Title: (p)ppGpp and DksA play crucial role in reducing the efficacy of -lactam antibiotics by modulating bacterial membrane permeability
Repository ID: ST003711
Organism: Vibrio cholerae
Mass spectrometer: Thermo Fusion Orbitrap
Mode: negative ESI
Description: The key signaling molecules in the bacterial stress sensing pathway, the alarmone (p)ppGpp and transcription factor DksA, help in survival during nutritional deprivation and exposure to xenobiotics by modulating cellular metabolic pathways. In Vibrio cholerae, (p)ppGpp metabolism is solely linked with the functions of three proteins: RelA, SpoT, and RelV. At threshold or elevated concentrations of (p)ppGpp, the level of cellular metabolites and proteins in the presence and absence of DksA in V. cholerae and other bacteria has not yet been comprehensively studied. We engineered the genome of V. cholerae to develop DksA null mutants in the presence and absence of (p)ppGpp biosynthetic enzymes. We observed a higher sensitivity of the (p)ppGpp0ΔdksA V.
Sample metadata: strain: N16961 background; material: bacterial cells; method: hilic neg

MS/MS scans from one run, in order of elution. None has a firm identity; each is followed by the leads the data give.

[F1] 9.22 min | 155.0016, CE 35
59.0135 / 1000 <C2H3O2- loss of CH4O3S>
Result: Tentative composition C3H7O5S-. This spectrum alone may not be enough to confirm it. Estimated probability 0.84.
Possible structures for C3H8O5S [M-H]- (probability): 45% LLQ, O=S(=O)(O)CC(O)CO; 3% 2,2-dihydroxypropane-1-sulfonic acid, CC(O)(O)CS(=O)(=O)O; 52% something else

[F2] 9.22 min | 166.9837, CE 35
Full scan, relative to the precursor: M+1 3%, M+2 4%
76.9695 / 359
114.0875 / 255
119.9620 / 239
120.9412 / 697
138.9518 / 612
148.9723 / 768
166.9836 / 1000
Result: Likely inorganic or metal-containing ion. Estimated probability 0.80.

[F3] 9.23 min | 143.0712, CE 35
59.0135 / 1000 <C2H3O2- loss of C5H8O>
80.9164 / 52
Result: Ion C7H11O3-, likely [M-H]- of C7H12O3; structure open. Estimated probability 0.89. The spectrum may be mixed.

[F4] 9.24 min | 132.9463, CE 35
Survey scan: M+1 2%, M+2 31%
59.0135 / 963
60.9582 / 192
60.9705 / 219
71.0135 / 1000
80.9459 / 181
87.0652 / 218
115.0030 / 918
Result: Unassigned.

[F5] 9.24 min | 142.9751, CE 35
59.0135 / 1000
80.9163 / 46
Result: Tentative composition C2H4ClO5-. This ion alone may not settle the call. Estimated probability 0.78. The spectrum may be mixed.

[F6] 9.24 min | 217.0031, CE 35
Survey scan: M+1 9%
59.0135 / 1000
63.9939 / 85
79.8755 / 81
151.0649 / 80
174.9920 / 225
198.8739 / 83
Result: Neutral losses: C2H2O to 174.9920. Candidate ion formulas, none certain: C4H11O6P2- 0.19.

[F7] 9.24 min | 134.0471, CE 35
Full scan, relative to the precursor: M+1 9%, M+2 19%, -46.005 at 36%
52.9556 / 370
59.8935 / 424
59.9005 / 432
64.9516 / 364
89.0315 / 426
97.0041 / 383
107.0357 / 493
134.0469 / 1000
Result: Tentative composition C5H4N5-. Much of the strong signal is not assigned to this ion.

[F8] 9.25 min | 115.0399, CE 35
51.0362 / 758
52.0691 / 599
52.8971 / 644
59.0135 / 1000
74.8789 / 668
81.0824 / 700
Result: Tentative composition C5H7O3-. Much of the strong signal is not assigned to this ion. The spectrum may be mixed.

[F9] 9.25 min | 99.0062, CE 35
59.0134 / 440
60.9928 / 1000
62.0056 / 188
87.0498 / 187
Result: Probably not a sample metabolite as such: salt cluster ion, C2H4O3Na-. A better scan would help confirm this. Estimated probability 0.95. The spectrum may be mixed.

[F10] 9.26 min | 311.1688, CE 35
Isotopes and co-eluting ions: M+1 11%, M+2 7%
59.0133 / 315 <C2H3O2->
84.0610 / 96
144.1034 / 109
156.9896 / 124
164.1561 / 104
172.7892 / 113
183.0116 / 722 <C8H7O3S->
269.0521 / 130
302.0630 / 114
304.3649 / 112
311.1683 / 1000 <C17H27O3S- (precursor)>
Result: Tentative composition C17H27O3S-. A better scan would help confirm this. Estimated probability 0.83.

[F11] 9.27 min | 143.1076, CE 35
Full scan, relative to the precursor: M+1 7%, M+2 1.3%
59.0135 / 1000 <C2H3O2- loss of C6H12>
143.1073 / 379 <C8H15O2- (precursor)>
Result: Ion C8H15O2-, likely [M-H]- of C8H16O2; structure open. Estimated probability 0.85.
Possible structures for C8H16O2 [M-H]- (probability): 27% octanoate, CCCCCCCC(=O)O; 6% Hexyl acetate, CCCCCCOC(C)=O; 67% something else

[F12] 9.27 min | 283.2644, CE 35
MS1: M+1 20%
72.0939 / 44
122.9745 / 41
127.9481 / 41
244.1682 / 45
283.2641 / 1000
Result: Tentative composition C18H35O2-.

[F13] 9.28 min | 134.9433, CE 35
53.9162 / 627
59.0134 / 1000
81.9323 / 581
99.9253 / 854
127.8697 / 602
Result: Likely inorganic or metal-containing ion. Estimated probability 0.65. The spectrum may be mixed.

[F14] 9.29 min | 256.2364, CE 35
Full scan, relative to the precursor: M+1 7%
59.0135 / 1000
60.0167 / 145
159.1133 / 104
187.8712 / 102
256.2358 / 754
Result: The ion is C16H31O2-. What was isolated is the M+1 isotope of that ion. Estimated probability 0.97.

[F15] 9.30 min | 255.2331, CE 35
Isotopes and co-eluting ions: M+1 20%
59.0135 / 1000 <C2H3O2->
156.9907 / 53
255.2327 / 870 <C16H31O2- (precursor)>
Result: Ion C16H31O2-, likely [M-H]- of C16H32O2; structure open. Estimated probability 0.74.
Possible structures for C16H32O2 [M-H]- (probability): 25% Tetradecyl acetate, CCCCCCCCCCCCCCOC(C)=O; 5% tetradecan-2-yl acetate, CCCCCCCCCCCCC(C)OC(C)=O; 4% tetradecan-7-yl acetate, CCCCCCCC(CCCCCC)OC(C)=O; 3% tetradecan-6-yl acetate, CCCCCCCCC(CCCCC)OC(C)=O; 63% something else

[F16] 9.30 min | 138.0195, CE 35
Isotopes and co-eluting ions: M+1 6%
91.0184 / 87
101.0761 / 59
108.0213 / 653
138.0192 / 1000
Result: The ion is C6H4NO3-.

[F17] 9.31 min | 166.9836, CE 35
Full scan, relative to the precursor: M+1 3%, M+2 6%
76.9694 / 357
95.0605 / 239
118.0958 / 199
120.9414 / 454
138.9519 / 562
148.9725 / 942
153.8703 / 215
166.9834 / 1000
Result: Likely inorganic or metal-containing ion. Estimated probability 0.80.

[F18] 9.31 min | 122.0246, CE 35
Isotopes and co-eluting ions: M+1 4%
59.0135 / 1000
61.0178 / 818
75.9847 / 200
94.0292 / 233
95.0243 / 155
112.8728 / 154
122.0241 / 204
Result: Ion C6H4NO2-, likely [M-H]- of C6H5NO2; structure open.

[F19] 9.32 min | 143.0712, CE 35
59.0135 / 1000 <C2H3O2- loss of C5H8O>
Result: Ion C7H11O3-, likely [M-H]- of C7H12O3; structure open. Estimated probability 0.89. The spectrum may be mixed.

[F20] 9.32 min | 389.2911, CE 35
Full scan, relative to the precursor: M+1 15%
59.0135 / 1000 <C2H3O2->
62.9681 / 95
92.9275 / 103
149.9961 / 110
150.0027 / 119
150.0089 / 134
Result: The ion is C21H41O6-. A better scan would help confirm this. Estimated probability 0.93.

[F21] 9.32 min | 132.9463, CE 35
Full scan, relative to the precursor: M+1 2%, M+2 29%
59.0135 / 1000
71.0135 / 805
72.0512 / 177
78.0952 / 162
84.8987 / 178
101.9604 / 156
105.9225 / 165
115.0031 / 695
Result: Unassigned.

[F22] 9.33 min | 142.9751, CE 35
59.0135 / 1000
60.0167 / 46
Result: Tentative composition C2H4ClO5-. This ion alone may not settle the call. Estimated probability 0.78. The spectrum may be mixed.

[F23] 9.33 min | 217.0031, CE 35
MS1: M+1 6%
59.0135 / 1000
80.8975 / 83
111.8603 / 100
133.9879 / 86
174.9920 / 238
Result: Neutral losses: C2H2O to 174.9920. Candidate ion formulas, none certain: C4H11O6P2- 0.14.

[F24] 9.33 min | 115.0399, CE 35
54.9817 / 583
59.0134 / 1000 <C2H3O2- loss of C3H4O>
71.0498 / 729 <C4H7O- loss of CO2>
105.0069 / 671
Result: Ion C5H7O3-, likely [M-H]- of C5H8O3; structure open. Estimated probability 0.83. The spectrum may be mixed.
Possible structures for C5H8O3 [M-H]- (probability): 30% 5-oxopentanoate, O=CCCCC(=O)O; 16% Ethyl pyruvate, CCOC(=O)C(C)=O; 7% 2-(1-hydroxycyclopropyl)acetic acid, O=C(O)CC1(O)CC1; 47% something else

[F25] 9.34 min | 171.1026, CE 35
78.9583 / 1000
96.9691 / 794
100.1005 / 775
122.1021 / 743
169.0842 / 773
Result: Tentative composition C9H15O3-. Much of the strong signal is not assigned to this ion. The spectrum may be mixed.

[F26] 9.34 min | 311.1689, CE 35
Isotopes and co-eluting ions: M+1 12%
59.0134 / 260 <C2H3O2->
69.0946 / 93
77.9832 / 95
119.9485 / 94
183.0115 / 428 <C8H7O3S->
263.3169 / 88
311.1682 / 1000 <C17H27O3S- (precursor)>
Result: Tentative composition C17H27O3S-. A better scan would help confirm this. Estimated probability 0.86.

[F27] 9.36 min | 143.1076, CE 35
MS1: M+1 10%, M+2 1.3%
59.0135 / 1000 <C2H3O2- loss of C6H12>
80.9163 / 41
143.1072 / 309 <C8H15O2- (precursor)>
Result: Ion C8H15O2-, likely [M-H]- of C8H16O2; structure open. Estimated probability 0.85.
Possible structures for C8H16O2 [M-H]- (probability): 25% Hexyl acetate, CCCCCCOC(C)=O; 75% something else

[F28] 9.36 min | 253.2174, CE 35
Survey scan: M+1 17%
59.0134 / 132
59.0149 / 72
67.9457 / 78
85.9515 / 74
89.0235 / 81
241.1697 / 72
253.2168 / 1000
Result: Tentative composition C16H29O2-.

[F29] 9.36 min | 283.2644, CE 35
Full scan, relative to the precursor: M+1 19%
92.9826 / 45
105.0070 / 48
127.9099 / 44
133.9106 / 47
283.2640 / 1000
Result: Tentative composition C18H35O2-.
